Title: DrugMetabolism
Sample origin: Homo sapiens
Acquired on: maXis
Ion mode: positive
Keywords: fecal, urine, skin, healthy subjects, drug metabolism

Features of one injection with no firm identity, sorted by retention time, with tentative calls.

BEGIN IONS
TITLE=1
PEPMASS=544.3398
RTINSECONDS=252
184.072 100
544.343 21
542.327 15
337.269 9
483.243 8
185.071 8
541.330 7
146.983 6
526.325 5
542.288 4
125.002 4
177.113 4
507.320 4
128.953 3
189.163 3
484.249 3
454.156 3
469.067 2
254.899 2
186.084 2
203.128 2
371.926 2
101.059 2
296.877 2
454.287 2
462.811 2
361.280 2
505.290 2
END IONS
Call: Tentatively the lipid LPC 20:4 (C28H50NO7P, [M+H]+). This scan alone may not settle the call.
Assigned peaks: 146.983 C4H4O4P+; 184.072 C5H15NO4P+; 526.325 C28H49NO6P+ loss of H2O; 544.343 C28H51NO7P+ (precursor)

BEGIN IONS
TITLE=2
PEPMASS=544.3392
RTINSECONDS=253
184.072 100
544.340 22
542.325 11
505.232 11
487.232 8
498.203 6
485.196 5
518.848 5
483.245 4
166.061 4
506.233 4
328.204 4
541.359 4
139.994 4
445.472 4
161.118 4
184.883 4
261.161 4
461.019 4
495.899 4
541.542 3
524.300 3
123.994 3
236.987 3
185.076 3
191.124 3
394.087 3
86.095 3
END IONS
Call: Tentatively the lipid LPC 20:4 (C28H50NO7P, [M+H]+).
Assigned peaks: 166.061 C5H13NO3P+; 184.072 C5H15NO4P+; 328.204 C17H31NO3P+; 544.340 C28H51NO7P+ (precursor)

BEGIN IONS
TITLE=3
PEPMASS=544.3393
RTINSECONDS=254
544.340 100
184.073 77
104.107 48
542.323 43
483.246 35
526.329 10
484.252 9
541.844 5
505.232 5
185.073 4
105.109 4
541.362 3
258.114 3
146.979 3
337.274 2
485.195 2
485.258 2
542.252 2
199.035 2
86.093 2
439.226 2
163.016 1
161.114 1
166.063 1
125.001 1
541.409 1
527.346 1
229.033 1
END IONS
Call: Likely the lipid LPC 20:4 (C28H50NO7P, [M+H]+).
Assigned peaks: 104.107 C5H14NO+; 184.073 C5H15NO4P+; 526.329 C28H49NO6P+ loss of H2O; 544.340 C28H51NO7P+ (precursor)

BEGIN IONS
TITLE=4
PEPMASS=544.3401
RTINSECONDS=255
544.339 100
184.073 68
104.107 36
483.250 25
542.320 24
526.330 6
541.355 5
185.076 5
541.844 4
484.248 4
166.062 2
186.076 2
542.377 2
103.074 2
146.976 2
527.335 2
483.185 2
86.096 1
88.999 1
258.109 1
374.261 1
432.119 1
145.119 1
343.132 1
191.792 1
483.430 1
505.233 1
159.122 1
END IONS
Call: Likely the lipid LPC 20:4 (C28H50NO7P, [M+H]+).
Assigned peaks: 104.107 C5H14NO+; 184.073 C5H15NO4P+; 526.330 C28H49NO6P+ loss of H2O; 544.339 C28H51NO7P+ (precursor)

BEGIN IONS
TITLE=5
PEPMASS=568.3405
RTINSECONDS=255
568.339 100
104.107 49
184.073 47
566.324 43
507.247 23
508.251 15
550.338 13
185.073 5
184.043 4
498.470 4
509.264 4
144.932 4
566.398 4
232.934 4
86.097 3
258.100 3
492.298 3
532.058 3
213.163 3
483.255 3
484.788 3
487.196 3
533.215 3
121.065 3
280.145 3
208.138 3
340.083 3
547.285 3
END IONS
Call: Tentatively the lipid LPC 22:6 (C30H50NO7P, [M+H]+).
Assigned peaks: 86.097 C5H12N+; 104.107 C5H14NO+; 121.065 C8H9O+; 184.073 C5H15NO4P+; 213.163 C16H21+; 509.264 C27H42O7P+ loss of C3H9N; 568.339 C30H51NO7P+ (precursor)

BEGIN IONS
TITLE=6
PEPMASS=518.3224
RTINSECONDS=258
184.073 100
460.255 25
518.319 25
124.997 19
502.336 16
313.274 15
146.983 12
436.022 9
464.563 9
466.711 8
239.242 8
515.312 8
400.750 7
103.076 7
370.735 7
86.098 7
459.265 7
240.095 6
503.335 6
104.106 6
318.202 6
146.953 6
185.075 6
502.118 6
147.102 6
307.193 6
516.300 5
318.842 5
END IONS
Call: Tentatively the lipid LPC 18:3 (C26H48NO7P, [M+H]+).
Assigned peaks: 103.076 C5H11O2+; 104.106 C5H14NO+; 146.983 C4H4O4P+; 147.102 C7H15O3+; 184.073 C5H15NO4P+; 313.274 C19H37O3+; 460.255 C23H41O7P+•; 518.319 C26H49NO7P+ (precursor)

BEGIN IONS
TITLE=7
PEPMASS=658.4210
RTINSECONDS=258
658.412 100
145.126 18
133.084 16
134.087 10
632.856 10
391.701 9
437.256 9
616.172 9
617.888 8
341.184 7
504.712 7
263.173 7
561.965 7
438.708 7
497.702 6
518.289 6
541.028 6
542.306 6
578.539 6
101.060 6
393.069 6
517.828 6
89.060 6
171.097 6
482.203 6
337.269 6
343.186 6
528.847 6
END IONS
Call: Small ions: 101.060 C5H9O2+, 89.060 C4H9O2+.

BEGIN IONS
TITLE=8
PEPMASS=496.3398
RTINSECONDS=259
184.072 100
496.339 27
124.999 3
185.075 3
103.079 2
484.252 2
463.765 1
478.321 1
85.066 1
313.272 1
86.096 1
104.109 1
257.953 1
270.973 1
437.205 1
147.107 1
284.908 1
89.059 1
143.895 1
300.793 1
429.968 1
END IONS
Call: Ion formula C24H51NO7P+; adduct and structure open. This scan alone may not settle the call.
Assigned peaks: 184.072 C5H15NO4P+; 496.339 C24H51NO7P+ (precursor)

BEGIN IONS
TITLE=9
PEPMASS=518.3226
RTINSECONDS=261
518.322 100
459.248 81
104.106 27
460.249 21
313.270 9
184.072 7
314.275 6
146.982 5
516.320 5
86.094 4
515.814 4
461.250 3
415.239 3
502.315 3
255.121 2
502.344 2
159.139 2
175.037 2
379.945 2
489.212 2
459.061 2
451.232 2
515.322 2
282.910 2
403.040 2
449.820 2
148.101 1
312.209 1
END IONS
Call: Tentatively the lipid LPC 16:0 (C24H50NO7P, [M+Na]+).
Assigned peaks: 104.106 C5H14NO+; 146.982 C2H5NaO4P+; 459.248 C21H41NaO7P+ loss of C3H9N

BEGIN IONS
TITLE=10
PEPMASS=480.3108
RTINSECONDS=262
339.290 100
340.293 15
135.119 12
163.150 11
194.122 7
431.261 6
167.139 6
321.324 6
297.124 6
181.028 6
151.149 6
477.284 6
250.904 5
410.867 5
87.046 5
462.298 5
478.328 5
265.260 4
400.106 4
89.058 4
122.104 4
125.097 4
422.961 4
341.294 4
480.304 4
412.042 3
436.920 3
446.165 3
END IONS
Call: Ion formula C23H47NO7P+; adduct and structure open. This scan alone may not settle the call.
Assigned peaks: 89.058 C4H9O2+; 125.097 C8H13O+; 339.290 C21H39O3+ loss of C2H8NO4P; 462.298 C23H45NO6P+ loss of H2O; 480.304 C23H47NO7P+ (precursor)

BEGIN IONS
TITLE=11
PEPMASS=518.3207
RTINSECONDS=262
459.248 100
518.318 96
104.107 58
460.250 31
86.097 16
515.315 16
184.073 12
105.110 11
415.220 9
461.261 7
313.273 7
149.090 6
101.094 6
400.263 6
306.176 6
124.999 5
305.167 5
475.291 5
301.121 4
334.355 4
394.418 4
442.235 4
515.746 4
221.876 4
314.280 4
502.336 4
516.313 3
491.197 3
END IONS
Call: Likely the lipid LPC 16:0 (C24H50NO7P, [M+Na]+).
Assigned peaks: 86.097 C5H12N+; 104.107 C5H14NO+; 313.273 C19H37O3+; 415.220 C19H37NaO6P+ loss of C5H13NO; 459.248 C21H41NaO7P+ loss of C3H9N; 461.261 C21H43NaO7P+ loss of C3H7N

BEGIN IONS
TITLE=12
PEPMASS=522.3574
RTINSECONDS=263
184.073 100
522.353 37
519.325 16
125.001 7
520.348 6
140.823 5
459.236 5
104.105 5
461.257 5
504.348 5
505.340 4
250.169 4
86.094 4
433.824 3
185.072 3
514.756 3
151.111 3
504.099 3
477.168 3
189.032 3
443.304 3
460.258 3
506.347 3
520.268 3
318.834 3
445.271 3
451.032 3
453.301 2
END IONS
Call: Ion formula C26H53NO7P+; adduct and structure open. This scan alone may not settle the call.
Assigned peaks: 104.105 C5H14NO+; 184.073 C5H15NO4P+; 522.353 C26H53NO7P+ (precursor)

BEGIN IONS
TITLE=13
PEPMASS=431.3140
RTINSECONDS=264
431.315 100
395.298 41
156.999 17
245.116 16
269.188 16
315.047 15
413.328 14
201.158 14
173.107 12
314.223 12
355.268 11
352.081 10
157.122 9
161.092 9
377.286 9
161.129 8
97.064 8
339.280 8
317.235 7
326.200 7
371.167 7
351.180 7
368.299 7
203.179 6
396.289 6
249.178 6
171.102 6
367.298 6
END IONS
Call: Ion formula probably C27H43O4+.

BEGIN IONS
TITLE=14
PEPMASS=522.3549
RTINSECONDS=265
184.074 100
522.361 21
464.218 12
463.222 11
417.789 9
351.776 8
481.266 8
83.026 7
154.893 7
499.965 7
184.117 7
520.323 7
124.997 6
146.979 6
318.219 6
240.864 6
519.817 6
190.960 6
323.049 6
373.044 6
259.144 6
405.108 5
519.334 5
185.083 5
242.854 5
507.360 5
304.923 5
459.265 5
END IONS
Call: Ion formula probably C26H53NO7P+. Class: Glycerophospholipids.
Assigned peaks: 184.074 C12H10NO+; 259.144 C13H24O3P+; 318.219 C16H33NO3P+

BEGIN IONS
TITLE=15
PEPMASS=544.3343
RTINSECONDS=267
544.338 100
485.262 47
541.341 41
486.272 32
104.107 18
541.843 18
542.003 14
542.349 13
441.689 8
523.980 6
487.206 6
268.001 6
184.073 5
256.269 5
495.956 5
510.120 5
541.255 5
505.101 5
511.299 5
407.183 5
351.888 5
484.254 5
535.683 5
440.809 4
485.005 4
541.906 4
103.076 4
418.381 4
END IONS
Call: Tentatively the lipid LPC 18:1 (C26H52NO7P, [M+Na]+).

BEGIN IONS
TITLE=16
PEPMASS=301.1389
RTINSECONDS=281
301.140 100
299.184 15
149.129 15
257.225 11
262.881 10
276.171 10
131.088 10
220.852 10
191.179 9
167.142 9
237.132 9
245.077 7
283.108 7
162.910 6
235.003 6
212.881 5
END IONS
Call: Ion formula probably C16H22NaO4+. This scan alone may not settle the call.

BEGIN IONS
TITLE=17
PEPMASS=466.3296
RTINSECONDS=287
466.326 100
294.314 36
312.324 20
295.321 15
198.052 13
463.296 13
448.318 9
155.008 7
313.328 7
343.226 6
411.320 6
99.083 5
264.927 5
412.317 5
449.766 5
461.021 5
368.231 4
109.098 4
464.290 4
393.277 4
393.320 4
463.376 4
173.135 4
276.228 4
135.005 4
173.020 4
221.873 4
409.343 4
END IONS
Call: Ion formula probably C23H49NO6P+.
Assigned peaks: 173.020 C3H10O6P+; 198.052 C5H13NO5P+; 294.314 C20H40N+ loss of C3H9O6P; 312.324 C20H42NO+ loss of C3H7O5P; 411.320 C21H48O5P+ loss of C2HNO; 412.317 C20H47NO5P+ loss of C3H2O; 448.318 C23H47NO5P+ loss of H2O; 466.326 C23H49NO6P+ (precursor)

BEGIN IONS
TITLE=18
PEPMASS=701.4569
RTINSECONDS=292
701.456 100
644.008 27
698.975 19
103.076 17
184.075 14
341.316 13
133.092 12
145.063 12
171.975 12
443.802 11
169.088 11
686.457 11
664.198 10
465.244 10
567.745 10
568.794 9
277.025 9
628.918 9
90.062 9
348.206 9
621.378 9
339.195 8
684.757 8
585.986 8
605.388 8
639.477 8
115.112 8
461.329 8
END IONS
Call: Small ions: 115.112 C7H15O+, 103.076 C5H11O2+.

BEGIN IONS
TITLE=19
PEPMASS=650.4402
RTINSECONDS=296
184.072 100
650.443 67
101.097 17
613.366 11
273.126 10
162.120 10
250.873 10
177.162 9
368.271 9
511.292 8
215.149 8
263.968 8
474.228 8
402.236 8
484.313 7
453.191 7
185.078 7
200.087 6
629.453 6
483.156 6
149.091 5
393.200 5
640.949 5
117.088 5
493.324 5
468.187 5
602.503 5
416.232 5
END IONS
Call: Small ions: 149.091 C5H13N2O3+, 101.097 C6H13O+.
